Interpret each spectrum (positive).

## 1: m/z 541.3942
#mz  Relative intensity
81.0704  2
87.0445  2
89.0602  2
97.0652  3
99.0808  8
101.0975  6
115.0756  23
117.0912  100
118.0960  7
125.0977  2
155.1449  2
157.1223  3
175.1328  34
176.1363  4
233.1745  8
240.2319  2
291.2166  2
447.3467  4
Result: Tentatively PPG (9), CC(O)COC(C)COC(C)COC(C)COC(C)COC(C)COC(C)COC(C)COC(C)CO (C27H56O10, [M+H]+). RT = 259 s.
Annotated peaks: m/z 99.0808 C6H11O+ | m/z 115.0756 C6H11O2+ | m/z 117.0912 C6H13O2+ | m/z 175.1328 C9H19O3+ | m/z 233.1745 C12H25O4+
Structure candidates for C27H56O10 [M+H]+, most likely first: PPG (9), CC(O)COC(C)COC(C)COC(C)COC(C)COC(C)COC(C)COC(C)COC(C)CO, p=67% | other, p=33%

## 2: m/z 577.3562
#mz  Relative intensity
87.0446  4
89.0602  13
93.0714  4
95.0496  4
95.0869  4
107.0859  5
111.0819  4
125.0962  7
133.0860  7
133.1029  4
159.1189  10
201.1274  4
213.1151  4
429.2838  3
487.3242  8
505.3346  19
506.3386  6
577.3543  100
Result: Low-mass fragments fit 125.0962 C8H13O+, 107.0859 C8H11+, 95.0496 C6H7O+, 89.0602 C4H9O2+, 87.0446 C4H7O2+. Commonly read as 89.0602 (polyethylene glycol unit), though other structures fit. No formula scored well. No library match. RT = 259 s

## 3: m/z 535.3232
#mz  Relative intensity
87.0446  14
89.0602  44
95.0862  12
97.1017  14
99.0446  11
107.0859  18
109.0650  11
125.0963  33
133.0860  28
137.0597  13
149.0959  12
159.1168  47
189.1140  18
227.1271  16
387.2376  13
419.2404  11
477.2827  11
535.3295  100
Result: Low-mass fragments fit 159.1168 C12H15+, 125.0963 C8H13O+, 109.0650 C7H9O+, 107.0859 C8H11+, 99.0446 C5H7O2+, 97.1017 C7H13+, 95.0862 C7H11+, 89.0602 C4H9O2+, 87.0446 C4H7O2+. Commonly read as 89.0602 (polyethylene glycol unit), though other structures fit. Candidate ion formulas, none certain: C25H47N2O10+ (score 0.11, explains 100%). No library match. RT = 252 s

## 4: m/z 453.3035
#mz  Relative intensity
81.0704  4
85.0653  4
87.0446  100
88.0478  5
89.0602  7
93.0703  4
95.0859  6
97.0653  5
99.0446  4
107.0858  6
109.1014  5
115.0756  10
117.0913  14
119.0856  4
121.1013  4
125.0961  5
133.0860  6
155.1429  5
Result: Ion C22H45O9+, likely [M+H]+ of C22H44O9; structure open. RT = 260 s.
Annotated peaks: m/z 81.0704 C6H9+ | m/z 85.0653 C5H9O+ | m/z 87.0446 C4H7O2+ | m/z 89.0602 C4H9O2+ | m/z 93.0703 C7H9+ | m/z 95.0859 C7H11+ | m/z 97.0653 C6H9O+ | m/z 99.0446 C5H7O2+ | m/z 107.0858 C8H11+ | m/z 109.1014 C8H13+ | m/z 115.0756 C6H11O2+ | m/z 117.0913 C6H13O2+ | m/z 119.0856 C9H11+ | m/z 121.1013 C9H13+ | m/z 125.0961 C8H13O+ | m/z 155.1429 C10H19O+

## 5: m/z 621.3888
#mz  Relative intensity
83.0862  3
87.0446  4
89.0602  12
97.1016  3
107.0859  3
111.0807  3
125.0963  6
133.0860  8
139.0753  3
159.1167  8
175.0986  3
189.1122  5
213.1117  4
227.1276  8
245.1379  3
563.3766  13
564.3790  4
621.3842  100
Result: Low-mass fragments fit 159.1167 C12H15+, 125.0963 C8H13O+, 111.0807 C7H11O+, 107.0859 C8H11+, 97.1016 C7H13+, 89.0602 C4H9O2+, 87.0446 C4H7O2+, 83.0862 C6H11+. Commonly read as 89.0602 (polyethylene glycol unit), though other structures fit. No formula scored well. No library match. RT = 260 s

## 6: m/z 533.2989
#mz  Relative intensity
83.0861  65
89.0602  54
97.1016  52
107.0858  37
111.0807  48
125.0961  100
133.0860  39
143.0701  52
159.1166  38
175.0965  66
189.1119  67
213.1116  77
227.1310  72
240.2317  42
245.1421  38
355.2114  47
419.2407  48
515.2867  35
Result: Low-mass fragments fit 159.1166 C12H15+, 143.0701 C7H11O3+, 125.0961 C8H13O+, 111.0807 C7H11O+, 107.0858 C8H11+, 97.1016 C7H13+, 89.0602 C4H9O2+, 83.0861 C6H11+. Commonly read as 89.0602 (polyethylene glycol unit), though other structures fit. No formula scored well. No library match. RT = 256 s

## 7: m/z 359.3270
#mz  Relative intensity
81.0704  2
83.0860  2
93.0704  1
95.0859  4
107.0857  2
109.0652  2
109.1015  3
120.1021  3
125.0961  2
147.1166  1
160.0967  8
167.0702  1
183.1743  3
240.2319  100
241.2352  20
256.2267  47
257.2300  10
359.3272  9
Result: Likely CCCCCCCCCCCC(=O)NCCC[N+](C)(C)CC(O)CO or a close isomer (C20H43N2O3, [M]+). RT = 257 s.
Annotated peaks: m/z 95.0859 C7H11+ | m/z 160.0967 C7H14NO3+ | m/z 240.2319 C15H30NO+ | m/z 256.2267 C15H30NO2+ | m/z 359.3272 C20H43N2O3+ (precursor)
Structure candidates for C20H43N2O3 [M]+, most likely first: CCCCCCCCCCCC(=O)NCCC[N+](C)(C)CC(O)CO, p=71% | other, p=29%

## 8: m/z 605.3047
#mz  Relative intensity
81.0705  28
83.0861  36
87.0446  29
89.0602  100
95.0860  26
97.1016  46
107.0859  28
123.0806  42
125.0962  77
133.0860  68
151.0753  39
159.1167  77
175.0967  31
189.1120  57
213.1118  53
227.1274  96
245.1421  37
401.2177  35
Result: Low-mass fragments fit 159.1167 C12H15+, 125.0962 C8H13O+, 123.0806 C8H11O+, 107.0859 C8H11+, 97.1016 C7H13+, 95.0860 C7H11+, 89.0602 C4H9O2+, 87.0446 C4H7O2+, 83.0861 C6H11+, 81.0705 C6H9+. Commonly read as 89.0602 (polyethylene glycol unit), though other structures fit. No formula scored well. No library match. RT = 255 s

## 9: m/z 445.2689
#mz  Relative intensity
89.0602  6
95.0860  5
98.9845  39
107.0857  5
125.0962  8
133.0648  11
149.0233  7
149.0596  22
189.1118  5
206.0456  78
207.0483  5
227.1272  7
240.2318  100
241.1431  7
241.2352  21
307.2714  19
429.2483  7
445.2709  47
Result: Likely CCCCCCCCCCCC(=O)NCCC[N+](C)(C)CC(O)CS(=O)(=O)[O-] or a close isomer (C20H42N2O5S, [M+Na]+). RT = 256 s.
Annotated peaks: m/z 95.0860 C7H11+ | m/z 107.0857 C8H11+ | m/z 125.0962 C8H13O+ | m/z 133.0648 C9H9O+ | m/z 149.0233 C8H5O3+ | m/z 149.0596 C9H9O2+ | m/z 189.1118 C9H17O4+ | m/z 227.1272 C12H19O4+ | m/z 240.2318 C15H30NO+ | m/z 241.1431 C13H21O4+ | m/z 307.2714 C17H36N2NaO+ | m/z 445.2709 C20H42N2NaO5S+ (precursor)
Structure candidates for C20H42N2O5S [M+Na]+, most likely first: CCCCCCCCCCCC(=O)NCCC[N+](C)(C)CC(O)CS(=O)(=O)[O-], p=71% | other, p=29%

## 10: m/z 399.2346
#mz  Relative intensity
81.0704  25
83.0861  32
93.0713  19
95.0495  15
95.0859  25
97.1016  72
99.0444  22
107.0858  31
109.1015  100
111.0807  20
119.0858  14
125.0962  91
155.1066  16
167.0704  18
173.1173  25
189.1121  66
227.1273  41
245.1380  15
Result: Low-mass fragments fit 173.1173 C9H17O3+, 155.1066 C9H15O2+, 125.0962 C8H13O+, 119.0858 C9H11+, 111.0807 C7H11O+, 109.1015 C8H13+, 107.0858 C8H11+, 99.0444 C5H7O2+, 97.1016 C7H13+, 95.0859 C7H11+, 95.0495 C6H7O+, 83.0861 C6H11+, 81.0704 C6H9+. Candidate ion formulas, none certain: C19H36NaO7+ (score 0.18, explains 93%). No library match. RT = 254 s

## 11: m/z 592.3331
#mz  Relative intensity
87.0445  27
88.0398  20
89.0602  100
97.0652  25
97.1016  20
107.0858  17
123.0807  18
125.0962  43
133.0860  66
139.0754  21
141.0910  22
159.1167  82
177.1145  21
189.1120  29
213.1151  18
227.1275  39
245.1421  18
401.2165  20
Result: Best ion formula, uncertain: C28H50NO12+. Another ion of the same compound would help confirm this. RT = 252 s.
Annotated peaks: m/z 87.0445 C4H7O2+ | m/z 88.0398 C3H6NO2+ | m/z 89.0602 C4H9O2+ | m/z 97.0652 C6H9O+ | m/z 97.1016 C7H13+ | m/z 107.0858 C8H11+ | m/z 123.0807 C8H11O+ | m/z 125.0962 C8H13O+ | m/z 139.0754 C8H11O2+ | m/z 141.0910 C8H13O2+ | m/z 159.1167 C12H15+ | m/z 189.1120 C9H17O4+ | m/z 213.1151 C14H15NO+• | m/z 227.1275 C12H19O4+ | m/z 245.1421 C15H19NO2+• | m/z 401.2165 C20H33O8+

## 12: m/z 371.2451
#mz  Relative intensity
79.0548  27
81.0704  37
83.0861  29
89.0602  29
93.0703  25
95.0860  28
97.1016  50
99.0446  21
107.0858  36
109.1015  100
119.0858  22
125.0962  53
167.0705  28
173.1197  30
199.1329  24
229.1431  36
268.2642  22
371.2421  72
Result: Low-mass fragments fit 125.0962 C8H13O+, 119.0858 C9H11+, 109.1015 C8H13+, 107.0858 C8H11+, 99.0446 C5H7O2+, 97.1016 C7H13+, 95.0860 C7H11+, 93.0703 C7H9+, 89.0602 C4H9O2+, 83.0861 C6H11+, 81.0704 C6H9+, 79.0548 C6H7+. Commonly read as 89.0602 (polyethylene glycol unit), though other structures fit. No formula scored well. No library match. RT = 253 s

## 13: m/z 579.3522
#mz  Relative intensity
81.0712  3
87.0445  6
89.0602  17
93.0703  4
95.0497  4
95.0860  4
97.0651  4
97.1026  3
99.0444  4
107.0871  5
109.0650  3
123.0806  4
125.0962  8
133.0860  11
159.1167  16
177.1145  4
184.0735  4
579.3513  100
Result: Best ion formula, uncertain: C32H51O9+. This scan alone may not settle the call. RT = 255 s.
Annotated peaks: m/z 87.0445 C4H7O2+ | m/z 93.0703 C7H9+ | m/z 95.0497 C6H7O+ | m/z 95.0860 C7H11+ | m/z 97.0651 C6H9O+ | m/z 99.0444 C5H7O2+ | m/z 109.0650 C7H9O+ | m/z 123.0806 C8H11O+ | m/z 125.0962 C8H13O+ | m/z 159.1167 C12H15+ | m/z 184.0735 C9H12O4+• | m/z 579.3513 C32H51O9+ (precursor)

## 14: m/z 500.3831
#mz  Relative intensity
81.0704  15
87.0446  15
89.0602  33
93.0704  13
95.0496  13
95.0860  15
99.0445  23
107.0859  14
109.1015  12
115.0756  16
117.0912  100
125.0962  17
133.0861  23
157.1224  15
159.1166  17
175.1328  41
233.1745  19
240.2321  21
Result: Low-mass fragments fit 159.1166 C12H15+, 157.1224 C9H17O2+, 125.0962 C8H13O+, 117.0912 C6H13O2+, 115.0756 C6H11O2+, 109.1015 C8H13+, 107.0859 C8H11+, 99.0445 C5H7O2+, 95.0860 C7H11+, 95.0496 C6H7O+, 93.0704 C7H9+, 89.0602 C4H9O2+, 87.0446 C4H7O2+, 81.0704 C6H9+. Commonly read as 89.0602 (polyethylene glycol unit), though other structures fit. No formula scored well. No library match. RT = 255 s

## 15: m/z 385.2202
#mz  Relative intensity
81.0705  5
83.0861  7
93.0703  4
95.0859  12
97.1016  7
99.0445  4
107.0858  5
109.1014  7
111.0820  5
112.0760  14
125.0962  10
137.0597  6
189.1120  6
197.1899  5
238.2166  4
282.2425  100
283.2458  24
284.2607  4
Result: Best ion formula, uncertain: C20H33O7+. Another ion of the same compound would help confirm this. Some main peaks are unassigned, so the spectrum may be mixed. RT = 250 s

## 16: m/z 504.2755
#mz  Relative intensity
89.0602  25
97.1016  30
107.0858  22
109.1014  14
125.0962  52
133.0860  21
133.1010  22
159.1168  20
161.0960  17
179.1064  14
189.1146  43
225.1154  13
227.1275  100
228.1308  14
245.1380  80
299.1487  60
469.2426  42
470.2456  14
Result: Low-mass fragments fit 159.1168 C12H15+, 125.0962 C8H13O+, 109.1014 C8H13+, 107.0858 C8H11+, 97.1016 C7H13+, 89.0602 C4H9O2+. Commonly read as 89.0602 (polyethylene glycol unit), though other structures fit. No formula scored well. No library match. RT = 253 s

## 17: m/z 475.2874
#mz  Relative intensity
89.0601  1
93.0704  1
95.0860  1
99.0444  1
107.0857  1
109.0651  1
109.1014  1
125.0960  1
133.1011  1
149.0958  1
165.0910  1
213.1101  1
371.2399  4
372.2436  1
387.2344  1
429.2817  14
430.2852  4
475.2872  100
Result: Best ion formula, uncertain: C28H43O4S+. This scan alone may not settle the call. RT = 256 s.
Annotated peaks: m/z 93.0704 C7H9+ | m/z 95.0860 C7H11+ | m/z 99.0444 C5H7O2+ | m/z 107.0857 C8H11+ | m/z 109.0651 C7H9O+ | m/z 109.1014 C8H13+ | m/z 125.0960 C8H13O+ | m/z 149.0958 C10H13O+ | m/z 165.0910 C10H13O2+ | m/z 371.2399 C24H35OS+ | m/z 387.2344 C24H35O2S+ loss of C4H8O2 | m/z 429.2817 C27H41O2S+ loss of CH2O2 | m/z 475.2872 C28H43O4S+ (precursor)
Structure candidates for C28H42O4S [M+H]+, most likely first: CSC(=O)CCC1(C)C(C)CCC2(C)C3CCC4(C)CCC(C)(C(=O)O)CC4C3=CC(=O)C12, p=10% | other, p=90%

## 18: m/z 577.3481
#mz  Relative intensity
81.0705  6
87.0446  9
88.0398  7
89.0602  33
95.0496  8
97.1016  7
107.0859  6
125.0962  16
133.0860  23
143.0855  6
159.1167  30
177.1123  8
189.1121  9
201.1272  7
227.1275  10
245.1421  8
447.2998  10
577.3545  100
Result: Low-mass fragments fit 159.1167 C12H15+, 143.0855 C11H11+, 125.0962 C8H13O+, 107.0859 C8H11+, 97.1016 C7H13+, 95.0496 C6H7O+, 89.0602 C4H9O2+, 88.0398 C3H6NO2+, 87.0446 C4H7O2+, 81.0705 C6H9+. Commonly read as 89.0602 (polyethylene glycol unit), though other structures fit. Candidate ion formulas, none certain: C31H49N2O8+ (score 0.45, explains 96%). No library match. RT = 249 s

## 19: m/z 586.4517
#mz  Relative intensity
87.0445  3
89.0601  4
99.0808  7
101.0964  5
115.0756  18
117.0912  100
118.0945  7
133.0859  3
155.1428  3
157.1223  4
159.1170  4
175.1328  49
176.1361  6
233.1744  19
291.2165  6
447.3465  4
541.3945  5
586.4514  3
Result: Ion C29H64NO10+, likely [M+NH4]+ of C29H60O10; structure open. RT = 257 s.
Annotated peaks: m/z 89.0601 C4H9O2+ | m/z 99.0808 C6H11O+ | m/z 101.0964 C6H13O+ | m/z 115.0756 C6H11O2+ | m/z 117.0912 C6H13O2+ | m/z 175.1328 C9H19O3+ | m/z 233.1744 C12H25O4+ | m/z 291.2165 C15H31O5+ | m/z 541.3945 C27H57O10+ loss of C2H7N | m/z 586.4514 C29H64NO10+ (precursor)
Structure candidates for C29H60O10 [M+NH4]+, most likely first: CCOCC(C)OCC(C)OCC(C)OCC(C)OCC(C)OCC(C)OCC(C)OCC(C)OCC(C)O, p=35% | CCOC(C)COC(C)COC(C)COC(C)COC(C)COC(C)COC(C)COC(C)COC(C)CO, p=27% | other, p=38%

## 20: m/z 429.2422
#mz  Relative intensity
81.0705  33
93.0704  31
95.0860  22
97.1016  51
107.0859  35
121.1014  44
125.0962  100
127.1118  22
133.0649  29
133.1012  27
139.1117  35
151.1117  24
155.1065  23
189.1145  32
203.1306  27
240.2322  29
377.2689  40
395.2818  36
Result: Low-mass fragments fit 155.1065 C9H15O2+, 151.1117 C10H15O+, 139.1117 C9H15O+, 127.1118 C8H15O+, 125.0962 C8H13O+, 121.1014 C9H13+, 107.0859 C8H11+, 97.1016 C7H13+, 95.0860 C7H11+, 93.0704 C7H9+, 81.0705 C6H9+. No formula scored well. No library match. RT = 256 s

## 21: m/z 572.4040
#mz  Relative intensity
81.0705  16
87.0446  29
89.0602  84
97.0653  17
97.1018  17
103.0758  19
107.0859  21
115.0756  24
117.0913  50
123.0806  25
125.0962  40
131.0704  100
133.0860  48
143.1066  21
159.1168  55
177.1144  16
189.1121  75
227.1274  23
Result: Low-mass fragments fit 159.1168 C12H15+, 143.1066 C8H15O2+, 131.0704 C6H11O3+, 125.0962 C8H13O+, 123.0806 C8H11O+, 117.0913 C6H13O2+, 115.0756 C6H11O2+, 107.0859 C8H11+, 103.0758 C5H11O2+, 97.1018 C7H13+, 97.0653 C6H9O+, 89.0602 C4H9O2+, 87.0446 C4H7O2+, 81.0705 C6H9+. Commonly read as 89.0602 (polyethylene glycol unit), though other structures fit. No formula scored well. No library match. RT = 251 s

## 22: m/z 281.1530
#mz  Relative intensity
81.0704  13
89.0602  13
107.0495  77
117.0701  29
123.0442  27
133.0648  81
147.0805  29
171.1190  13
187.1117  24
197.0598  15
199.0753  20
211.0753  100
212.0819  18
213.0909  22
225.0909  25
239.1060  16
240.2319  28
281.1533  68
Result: Ion C19H21O2+, likely [M+H]+ of C19H20O2; structure open. RT = 259 s.
Annotated peaks: m/z 81.0704 C6H9+ | m/z 107.0495 C7H7O+ | m/z 117.0701 C9H9+ | m/z 123.0442 C7H7O2+ | m/z 133.0648 C9H9O+ | m/z 147.0805 C10H11O+ | m/z 187.1117 C13H15O+ loss of C6H6O | m/z 197.0598 C13H9O2+ loss of C6H12 | m/z 199.0753 C13H11O2+ loss of C6H10 | m/z 211.0753 C14H11O2+ loss of C5H10 | m/z 213.0909 C14H13O2+ loss of C5H8 | m/z 225.0909 C15H13O2+ loss of C4H8 | m/z 239.1060 C16H15O2+ loss of C3H6 | m/z 281.1533 C19H21O2+ (precursor)
Structure candidates for C19H20O2 [M+H]+, most likely first: Oc1ccc2cc1Oc1ccc(cc1)CCCC=CCC2, p=46% | other, p=54%

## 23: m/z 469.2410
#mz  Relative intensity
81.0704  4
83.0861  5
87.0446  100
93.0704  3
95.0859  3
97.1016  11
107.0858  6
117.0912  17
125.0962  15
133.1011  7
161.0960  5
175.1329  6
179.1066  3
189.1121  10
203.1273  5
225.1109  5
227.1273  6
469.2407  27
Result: Best ion formula, uncertain: C22H38NaO9+. RT = 253 s.
Annotated peaks: m/z 81.0704 C6H9+ | m/z 83.0861 C6H11+ | m/z 87.0446 C4H7O2+ | m/z 97.1016 C7H13+ | m/z 107.0858 C8H11+ | m/z 117.0912 C6H13O2+ | m/z 125.0962 C8H13O+ | m/z 161.0960 C11H13O+ | m/z 175.1329 C9H19O3+ | m/z 189.1121 C9H17O4+ | m/z 203.1273 C10H19O4+ | m/z 227.1273 C12H19O4+ | m/z 469.2407 C22H38NaO9+ (precursor)

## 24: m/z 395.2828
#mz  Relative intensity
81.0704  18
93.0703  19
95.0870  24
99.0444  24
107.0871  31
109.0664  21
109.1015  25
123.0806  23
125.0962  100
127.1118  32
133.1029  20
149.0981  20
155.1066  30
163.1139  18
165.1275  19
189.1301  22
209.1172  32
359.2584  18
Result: Low-mass fragments fit 165.1275 C11H17O+, 155.1066 C9H15O2+, 127.1118 C8H15O+, 125.0962 C8H13O+, 123.0806 C8H11O+, 109.1015 C8H13+, 99.0444 C5H7O2+, 93.0703 C7H9+, 81.0704 C6H9+. No formula scored well. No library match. RT = 257 s

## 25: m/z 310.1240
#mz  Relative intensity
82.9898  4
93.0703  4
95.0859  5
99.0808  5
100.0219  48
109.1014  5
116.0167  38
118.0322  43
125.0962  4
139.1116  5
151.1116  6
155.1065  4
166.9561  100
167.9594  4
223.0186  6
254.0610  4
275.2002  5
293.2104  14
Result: Low-mass fragments fit 151.1116 C10H15O+, 99.0808 C6H11O+. No formula scored well. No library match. RT = 250 s

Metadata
Listed for the study as a whole: Homo sapiens, environmental samples
Acquired on: Orbitrap (Q-Exactive)
Study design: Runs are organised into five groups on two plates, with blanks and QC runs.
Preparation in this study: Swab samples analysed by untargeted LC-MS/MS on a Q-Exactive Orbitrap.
Material: swab
